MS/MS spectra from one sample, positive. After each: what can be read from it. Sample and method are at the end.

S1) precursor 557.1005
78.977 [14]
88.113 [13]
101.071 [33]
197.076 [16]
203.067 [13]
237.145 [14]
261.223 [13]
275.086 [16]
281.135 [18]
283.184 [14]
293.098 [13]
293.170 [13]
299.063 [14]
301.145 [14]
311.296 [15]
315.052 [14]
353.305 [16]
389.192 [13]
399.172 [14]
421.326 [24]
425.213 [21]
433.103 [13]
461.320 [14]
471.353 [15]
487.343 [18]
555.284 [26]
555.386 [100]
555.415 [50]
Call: Low-mass fragments fit 101.071 C4H9N2O+, 88.113 C5H14N+. No confident formula. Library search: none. tR 54.4 min.

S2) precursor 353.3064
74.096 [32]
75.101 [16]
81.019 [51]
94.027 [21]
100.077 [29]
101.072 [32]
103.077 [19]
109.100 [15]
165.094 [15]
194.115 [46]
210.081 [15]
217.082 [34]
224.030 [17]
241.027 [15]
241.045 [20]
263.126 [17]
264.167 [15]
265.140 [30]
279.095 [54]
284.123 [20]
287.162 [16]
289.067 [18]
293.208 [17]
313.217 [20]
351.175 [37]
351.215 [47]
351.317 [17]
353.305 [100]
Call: Low-mass fragments fit 101.072 C4H9N2O+, 74.096 C4H12N+. No confident formula. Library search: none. tR 54.4 min.

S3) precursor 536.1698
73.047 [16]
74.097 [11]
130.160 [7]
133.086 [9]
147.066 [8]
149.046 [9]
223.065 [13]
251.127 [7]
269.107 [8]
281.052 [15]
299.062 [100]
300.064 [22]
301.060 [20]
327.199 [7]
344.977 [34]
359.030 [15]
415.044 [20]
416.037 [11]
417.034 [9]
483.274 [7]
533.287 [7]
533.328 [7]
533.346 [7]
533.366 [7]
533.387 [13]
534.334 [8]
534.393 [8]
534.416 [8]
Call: Low-mass fragments fit 130.160 C8H20N+, 74.097 C4H12N+. No confident formula. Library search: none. tR 54.4 min.

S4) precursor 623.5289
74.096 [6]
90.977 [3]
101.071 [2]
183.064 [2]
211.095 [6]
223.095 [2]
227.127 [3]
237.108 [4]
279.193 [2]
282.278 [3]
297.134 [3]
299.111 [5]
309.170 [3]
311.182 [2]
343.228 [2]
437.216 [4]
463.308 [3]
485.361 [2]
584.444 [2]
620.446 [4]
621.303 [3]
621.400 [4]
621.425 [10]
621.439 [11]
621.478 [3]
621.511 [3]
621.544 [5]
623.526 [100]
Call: Low-mass fragments fit 101.071 C4H9N2O+, 74.096 C4H12N+. No confident formula. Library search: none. tR 54.4 min.

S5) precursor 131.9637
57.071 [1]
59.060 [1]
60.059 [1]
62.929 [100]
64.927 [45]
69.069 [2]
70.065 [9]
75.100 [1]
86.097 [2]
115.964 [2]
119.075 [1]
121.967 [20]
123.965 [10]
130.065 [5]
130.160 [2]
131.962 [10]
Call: Likely inorganic or metal-containing ion. Confidence 0.80. tR 54.5 min.

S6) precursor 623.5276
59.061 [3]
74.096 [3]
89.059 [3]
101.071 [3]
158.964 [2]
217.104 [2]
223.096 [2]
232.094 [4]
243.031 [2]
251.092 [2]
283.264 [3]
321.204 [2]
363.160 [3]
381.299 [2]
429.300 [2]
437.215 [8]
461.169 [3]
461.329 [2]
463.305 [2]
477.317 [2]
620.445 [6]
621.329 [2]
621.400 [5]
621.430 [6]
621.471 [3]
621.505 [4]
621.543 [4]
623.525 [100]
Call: Low-mass fragments fit 101.071 C4H9N2O+, 89.059 C4H9O2+, 74.096 C4H12N+, 59.061 C2H7N2+. Possible markers: 89.059 (polyethylene glycol unit). No confident formula. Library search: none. tR 54.6 min.

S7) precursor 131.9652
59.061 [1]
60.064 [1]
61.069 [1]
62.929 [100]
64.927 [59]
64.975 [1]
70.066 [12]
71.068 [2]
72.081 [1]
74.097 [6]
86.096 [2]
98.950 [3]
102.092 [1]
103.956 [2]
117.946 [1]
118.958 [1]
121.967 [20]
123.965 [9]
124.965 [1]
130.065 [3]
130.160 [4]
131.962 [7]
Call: Likely inorganic or metal-containing ion. Confidence 0.80. tR 54.7 min.

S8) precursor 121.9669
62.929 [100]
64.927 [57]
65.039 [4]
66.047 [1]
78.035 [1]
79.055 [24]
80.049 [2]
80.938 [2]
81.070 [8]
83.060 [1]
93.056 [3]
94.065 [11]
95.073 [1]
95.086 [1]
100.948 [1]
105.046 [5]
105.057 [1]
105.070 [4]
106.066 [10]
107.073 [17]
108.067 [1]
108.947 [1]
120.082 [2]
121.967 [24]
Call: Likely inorganic or metal-containing ion. Confidence 0.80. tR 54.7 min.

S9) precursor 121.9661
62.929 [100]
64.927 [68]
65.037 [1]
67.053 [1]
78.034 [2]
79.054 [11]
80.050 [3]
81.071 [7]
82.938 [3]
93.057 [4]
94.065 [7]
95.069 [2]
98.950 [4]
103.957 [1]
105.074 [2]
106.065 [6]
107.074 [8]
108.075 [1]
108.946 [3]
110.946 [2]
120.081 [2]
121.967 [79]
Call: Likely inorganic or metal-containing ion. Confidence 0.80. tR 54.7 min.

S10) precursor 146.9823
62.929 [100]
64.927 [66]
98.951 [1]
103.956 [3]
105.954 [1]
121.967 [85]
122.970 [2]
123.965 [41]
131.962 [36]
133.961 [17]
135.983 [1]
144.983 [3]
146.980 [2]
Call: Likely inorganic or metal-containing ion. Confidence 0.80. tR 54.8 min.

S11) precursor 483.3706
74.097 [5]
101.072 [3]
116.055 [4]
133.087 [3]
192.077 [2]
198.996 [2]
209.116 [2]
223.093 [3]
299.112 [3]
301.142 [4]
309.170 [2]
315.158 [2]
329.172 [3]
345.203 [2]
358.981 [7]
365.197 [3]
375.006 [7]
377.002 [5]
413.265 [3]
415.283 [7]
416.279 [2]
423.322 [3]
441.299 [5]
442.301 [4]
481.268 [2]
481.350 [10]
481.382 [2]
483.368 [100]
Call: Low-mass fragments fit 133.087 C6H13O3+, 101.072 C4H9N2O+, 74.097 C4H12N+. Possible markers: 133.087 (polyethylene glycol unit). No confident formula. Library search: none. tR 54.8 min.

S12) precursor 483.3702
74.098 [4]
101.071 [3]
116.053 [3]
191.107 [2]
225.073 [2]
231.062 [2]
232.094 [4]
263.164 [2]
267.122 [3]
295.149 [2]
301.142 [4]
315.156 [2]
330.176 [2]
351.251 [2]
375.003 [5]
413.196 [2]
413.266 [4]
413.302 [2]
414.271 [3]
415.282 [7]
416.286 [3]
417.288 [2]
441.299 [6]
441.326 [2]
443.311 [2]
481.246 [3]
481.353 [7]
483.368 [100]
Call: Precursor loses C3H6 to 441.326. Low-mass fragments fit 101.071 C4H9N2O+. No confident formula. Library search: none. tR 54.8 min.

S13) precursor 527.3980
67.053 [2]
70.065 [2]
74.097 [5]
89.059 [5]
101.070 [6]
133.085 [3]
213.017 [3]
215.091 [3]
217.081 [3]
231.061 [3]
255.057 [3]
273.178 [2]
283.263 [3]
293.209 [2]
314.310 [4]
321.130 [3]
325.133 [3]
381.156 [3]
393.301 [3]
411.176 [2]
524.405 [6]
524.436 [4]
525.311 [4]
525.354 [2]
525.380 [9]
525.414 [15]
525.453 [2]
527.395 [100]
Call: Low-mass fragments fit 101.070 C4H9N2O+, 89.059 C4H9O2+, 74.097 C4H12N+, 70.065 C4H8N+. Possible markers: 89.059 (polyethylene glycol unit). No confident formula. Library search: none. tR 54.9 min.

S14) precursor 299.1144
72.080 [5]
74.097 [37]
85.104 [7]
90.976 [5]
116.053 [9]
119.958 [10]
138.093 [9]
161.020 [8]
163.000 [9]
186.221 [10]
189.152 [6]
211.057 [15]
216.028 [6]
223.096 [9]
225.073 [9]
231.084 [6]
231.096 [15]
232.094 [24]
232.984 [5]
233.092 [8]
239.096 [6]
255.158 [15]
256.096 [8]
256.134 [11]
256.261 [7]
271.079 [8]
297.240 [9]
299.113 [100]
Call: Low-mass fragments fit 74.097 C4H12N+, 72.080 C4H10N+. No confident formula. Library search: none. tR 54.9 min.

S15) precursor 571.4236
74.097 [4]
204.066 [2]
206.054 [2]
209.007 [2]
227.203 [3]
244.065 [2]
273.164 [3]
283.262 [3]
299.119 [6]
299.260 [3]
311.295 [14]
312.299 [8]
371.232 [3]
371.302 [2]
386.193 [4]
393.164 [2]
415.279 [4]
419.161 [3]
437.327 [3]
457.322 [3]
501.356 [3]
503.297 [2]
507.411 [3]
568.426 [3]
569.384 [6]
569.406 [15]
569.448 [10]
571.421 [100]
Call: Precursor loses CH2O2 + H2O to 507.411. Low-mass fragments fit 74.097 C4H12N+. No confident formula. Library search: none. tR 54.9 min.

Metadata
Instrument: maXis
Run type: blank
Study: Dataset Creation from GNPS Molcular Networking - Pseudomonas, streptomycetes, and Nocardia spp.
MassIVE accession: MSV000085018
